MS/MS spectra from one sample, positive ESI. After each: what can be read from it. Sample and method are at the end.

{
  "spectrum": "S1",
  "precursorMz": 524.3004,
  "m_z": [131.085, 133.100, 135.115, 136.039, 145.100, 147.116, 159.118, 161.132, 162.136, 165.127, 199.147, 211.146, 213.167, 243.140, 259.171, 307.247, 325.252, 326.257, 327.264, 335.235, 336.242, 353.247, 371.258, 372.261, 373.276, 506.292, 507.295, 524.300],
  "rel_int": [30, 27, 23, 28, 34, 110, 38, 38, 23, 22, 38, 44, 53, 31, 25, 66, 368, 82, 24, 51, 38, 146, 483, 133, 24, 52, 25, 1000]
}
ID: Small ions: 161.132 C12H17+, 133.100 C10H13+, 131.085 C10H11+. No confident formula. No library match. RT 5.3 min.

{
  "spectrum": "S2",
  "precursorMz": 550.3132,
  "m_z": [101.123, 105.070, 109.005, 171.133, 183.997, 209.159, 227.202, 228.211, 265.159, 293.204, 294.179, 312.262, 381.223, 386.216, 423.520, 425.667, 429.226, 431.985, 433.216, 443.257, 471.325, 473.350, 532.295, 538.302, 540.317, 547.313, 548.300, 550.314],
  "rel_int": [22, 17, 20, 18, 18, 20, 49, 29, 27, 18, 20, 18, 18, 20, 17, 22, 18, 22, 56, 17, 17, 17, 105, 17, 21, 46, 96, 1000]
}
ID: Composition C31H45NNaO6+; not identified further. This ion alone may not settle the call. RT 5.5 min.

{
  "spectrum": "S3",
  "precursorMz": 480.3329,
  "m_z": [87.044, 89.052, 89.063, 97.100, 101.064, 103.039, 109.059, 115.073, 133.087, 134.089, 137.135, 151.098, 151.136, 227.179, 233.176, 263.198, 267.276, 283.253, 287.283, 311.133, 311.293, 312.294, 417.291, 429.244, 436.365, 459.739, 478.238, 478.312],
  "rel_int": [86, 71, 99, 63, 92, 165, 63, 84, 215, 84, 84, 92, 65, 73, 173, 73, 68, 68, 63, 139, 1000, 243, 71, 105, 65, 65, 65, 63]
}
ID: Best ion formula, uncertain: C27H46NO6+. RT 7.9 min.
Fragment ions: 87.044 C4H7O2+ | 97.100 C7H13+ | 103.039 C4H7O3+ | 227.179 C17H23+ | 233.176 C15H23NO+• | 311.293 C20H39O2+ (C7H7NO4 lost)

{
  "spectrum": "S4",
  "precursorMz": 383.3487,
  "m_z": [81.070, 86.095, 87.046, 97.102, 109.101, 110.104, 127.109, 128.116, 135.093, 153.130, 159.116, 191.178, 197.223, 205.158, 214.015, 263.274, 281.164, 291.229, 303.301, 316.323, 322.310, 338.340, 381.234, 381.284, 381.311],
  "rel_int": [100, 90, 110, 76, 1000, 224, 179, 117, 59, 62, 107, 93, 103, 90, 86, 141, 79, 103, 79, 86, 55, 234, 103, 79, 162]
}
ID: Small ions: 159.116 C12H15+, 109.101 C8H13+, 97.102 C7H13+, 81.070 C6H9+. No confident formula. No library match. RT 7.8 min.

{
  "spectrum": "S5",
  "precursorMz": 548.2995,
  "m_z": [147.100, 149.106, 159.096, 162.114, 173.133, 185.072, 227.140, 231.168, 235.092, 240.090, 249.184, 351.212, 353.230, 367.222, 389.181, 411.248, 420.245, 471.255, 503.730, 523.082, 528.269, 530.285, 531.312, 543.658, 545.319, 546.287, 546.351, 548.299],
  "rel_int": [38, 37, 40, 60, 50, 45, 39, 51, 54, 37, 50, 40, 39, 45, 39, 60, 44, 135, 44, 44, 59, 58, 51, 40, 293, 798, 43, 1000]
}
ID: Best ion formula, uncertain: C31H43NNaO6+. This ion alone may not settle the call. RT 5.3 min.

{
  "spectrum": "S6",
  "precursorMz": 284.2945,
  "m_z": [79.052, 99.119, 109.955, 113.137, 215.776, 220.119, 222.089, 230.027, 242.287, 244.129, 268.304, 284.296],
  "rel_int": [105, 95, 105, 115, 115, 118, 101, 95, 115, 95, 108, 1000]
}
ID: Best ion formula, uncertain: C18H38NO+. RT 7.5 min.

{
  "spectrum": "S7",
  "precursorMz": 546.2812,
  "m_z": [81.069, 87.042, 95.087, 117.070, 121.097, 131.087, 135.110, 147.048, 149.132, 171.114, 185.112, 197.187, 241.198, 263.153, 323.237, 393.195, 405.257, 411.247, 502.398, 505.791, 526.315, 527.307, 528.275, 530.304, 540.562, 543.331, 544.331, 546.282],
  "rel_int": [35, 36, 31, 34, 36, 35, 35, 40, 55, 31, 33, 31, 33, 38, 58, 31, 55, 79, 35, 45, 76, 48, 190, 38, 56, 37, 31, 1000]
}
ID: Small ions: 149.132 C11H17+, 117.070 C9H9+, 81.069 C6H9+. No confident formula. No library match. RT 5.3 min.

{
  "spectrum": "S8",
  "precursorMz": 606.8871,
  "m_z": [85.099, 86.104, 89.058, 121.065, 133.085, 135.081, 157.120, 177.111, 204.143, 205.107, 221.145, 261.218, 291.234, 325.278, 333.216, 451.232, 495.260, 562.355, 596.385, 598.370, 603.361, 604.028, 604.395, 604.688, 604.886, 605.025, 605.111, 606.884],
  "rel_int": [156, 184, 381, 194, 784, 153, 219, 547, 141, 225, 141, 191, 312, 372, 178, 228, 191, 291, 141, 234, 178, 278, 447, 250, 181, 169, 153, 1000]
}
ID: Small ions: 135.081 C9H11O+, 121.065 C8H9O+. No confident formula. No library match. RT 6.5 min.

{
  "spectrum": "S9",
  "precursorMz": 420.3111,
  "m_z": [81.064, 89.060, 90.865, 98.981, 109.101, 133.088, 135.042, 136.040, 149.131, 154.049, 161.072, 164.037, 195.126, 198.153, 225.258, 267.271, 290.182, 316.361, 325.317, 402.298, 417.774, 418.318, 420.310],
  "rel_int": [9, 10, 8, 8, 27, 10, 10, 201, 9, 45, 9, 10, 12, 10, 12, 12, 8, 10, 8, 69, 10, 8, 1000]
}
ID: Likely formula C25H41NO4 ([M+H]+, ion C25H42NO4+). Class: Benzene and substituted derivatives. RT 7.9 min.
Structure candidates for C25H41NO4 [M+H]+, most likely first: 0.14 4-hydroxy-3-(octadecanoylamino)benzoic acid, CCCCCCCCCCCCCCCCCC(=O)Nc1cc(C(=O)O)ccc1O | 0.86 other
Fragment ions: 109.101 C8H13+ | 136.040 C7H6NO2+ | 149.131 C11H17+ | 154.049 C7H8NO3+ | 225.258 C16H33+ (C9H9NO4 lost) | 402.298 C25H40NO3+ (H2O lost) | 420.310 precursor

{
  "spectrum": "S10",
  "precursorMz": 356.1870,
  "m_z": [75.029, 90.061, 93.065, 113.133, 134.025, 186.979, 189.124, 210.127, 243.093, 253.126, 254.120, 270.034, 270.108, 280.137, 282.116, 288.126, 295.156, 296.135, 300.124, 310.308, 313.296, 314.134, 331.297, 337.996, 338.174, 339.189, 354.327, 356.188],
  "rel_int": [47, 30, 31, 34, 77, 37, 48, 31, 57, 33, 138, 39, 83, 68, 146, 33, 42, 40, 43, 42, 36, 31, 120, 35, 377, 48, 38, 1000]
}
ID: Mass differences fit C4H8 to 300.124. Small ions: 113.133 C8H17+. No confident formula. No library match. RT 6.5 min.

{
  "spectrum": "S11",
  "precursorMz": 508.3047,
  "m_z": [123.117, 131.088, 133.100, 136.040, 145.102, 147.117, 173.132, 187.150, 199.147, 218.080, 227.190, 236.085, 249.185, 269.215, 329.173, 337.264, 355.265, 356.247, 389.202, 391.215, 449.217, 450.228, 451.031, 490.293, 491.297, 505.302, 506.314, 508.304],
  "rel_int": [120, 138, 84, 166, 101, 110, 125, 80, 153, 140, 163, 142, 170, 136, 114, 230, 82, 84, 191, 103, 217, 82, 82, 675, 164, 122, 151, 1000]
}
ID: Best ion formula, uncertain: C31H42NO5+. This ion alone may not settle the call. RT 5.4 min.
Fragment ions: 123.117 C9H15+ | 133.100 C10H13+ | 136.040 C7H6NO2+ | 145.102 C11H13+ | 147.117 C11H15+ | 173.132 C13H17+ | 199.147 C15H19+ | 218.080 C12H12NO3+ | 249.185 C16H25O2+ | 269.215 C19H27N+• | 329.173 C20H25O4+ (C11H17NO lost) | 355.265 C24H35O2+ (C7H7NO3 lost) | 391.215 C25H29NO3+• | 450.228 C27H32NO5+ (C4H10 lost) | 490.293 C31H40NO4+ (H2O lost) | 508.304 precursor

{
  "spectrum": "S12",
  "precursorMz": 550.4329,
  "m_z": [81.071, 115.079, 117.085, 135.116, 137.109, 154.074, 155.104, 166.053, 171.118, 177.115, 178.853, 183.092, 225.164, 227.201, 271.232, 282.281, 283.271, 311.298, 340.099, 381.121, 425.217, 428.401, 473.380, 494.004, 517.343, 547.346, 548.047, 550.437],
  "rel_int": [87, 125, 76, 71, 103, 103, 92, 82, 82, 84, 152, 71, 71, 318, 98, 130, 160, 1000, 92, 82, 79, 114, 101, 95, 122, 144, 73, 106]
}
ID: Small ions: 171.118 C13H15+, 135.116 C10H15+, 81.071 C6H9+. No confident formula. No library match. RT 8.5 min.

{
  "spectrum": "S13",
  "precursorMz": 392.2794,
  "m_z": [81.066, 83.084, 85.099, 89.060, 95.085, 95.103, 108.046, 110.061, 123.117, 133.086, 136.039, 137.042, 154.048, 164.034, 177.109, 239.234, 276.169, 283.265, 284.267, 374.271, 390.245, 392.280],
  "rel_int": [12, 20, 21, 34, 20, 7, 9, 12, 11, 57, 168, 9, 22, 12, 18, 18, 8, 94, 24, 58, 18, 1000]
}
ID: [M+H]+ of C23H37NO4; a weak lead is 5-(hexadecanoylamino)-2-hydroxybenzoic acid, CCCCCCCCCCCCCCCC(=O)Nc1ccc(O)c(C(=O)O)c1 or something close to it. RT 7.4 min.
Structure candidates for C23H37NO4 [M+H]+, most likely first: 0.66 5-(hexadecanoylamino)-2-hydroxybenzoic acid, CCCCCCCCCCCCCCCC(=O)Nc1ccc(O)c(C(=O)O)c1 | 0.34 other
Fragment ions: 95.085 C7H11+ | 110.061 C6H8NO+ | 123.117 C9H15+ | 136.039 C7H6NO2+ | 164.034 C8H6NO3+ | 283.265 C18H35O2+ (C5H3NO2 lost) | 374.271 C23H36NO3+ (H2O lost) | 392.280 precursor

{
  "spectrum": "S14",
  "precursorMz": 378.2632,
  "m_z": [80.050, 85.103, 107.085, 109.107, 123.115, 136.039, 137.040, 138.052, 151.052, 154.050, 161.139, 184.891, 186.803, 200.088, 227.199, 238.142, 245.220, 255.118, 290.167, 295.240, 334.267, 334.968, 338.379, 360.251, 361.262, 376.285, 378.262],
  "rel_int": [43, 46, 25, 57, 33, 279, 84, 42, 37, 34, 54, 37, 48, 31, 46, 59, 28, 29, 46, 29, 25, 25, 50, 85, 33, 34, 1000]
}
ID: Likely formula C22H35NO4 ([M+H]+, ion C22H36NO4+). RT 7.1 min.

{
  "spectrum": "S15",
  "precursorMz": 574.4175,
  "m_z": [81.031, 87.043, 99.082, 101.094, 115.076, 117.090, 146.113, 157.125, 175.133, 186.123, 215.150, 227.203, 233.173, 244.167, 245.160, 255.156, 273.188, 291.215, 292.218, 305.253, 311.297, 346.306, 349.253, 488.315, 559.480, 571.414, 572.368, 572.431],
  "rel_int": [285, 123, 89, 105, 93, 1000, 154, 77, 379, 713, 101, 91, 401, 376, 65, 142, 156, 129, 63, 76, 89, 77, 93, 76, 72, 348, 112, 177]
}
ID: Small ions: 115.076 C6H11O2+, 87.043 C4H7O2+. No confident formula. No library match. RT 9.0 min.

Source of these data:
Organism or sample type: Homo sapiens
Mass spectrometer: maXis
Study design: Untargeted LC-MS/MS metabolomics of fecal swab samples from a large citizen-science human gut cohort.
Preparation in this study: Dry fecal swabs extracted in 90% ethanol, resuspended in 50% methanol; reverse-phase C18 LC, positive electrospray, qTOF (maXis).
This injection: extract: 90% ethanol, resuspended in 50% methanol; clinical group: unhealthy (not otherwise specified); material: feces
Project: AmericanGut3K dataset
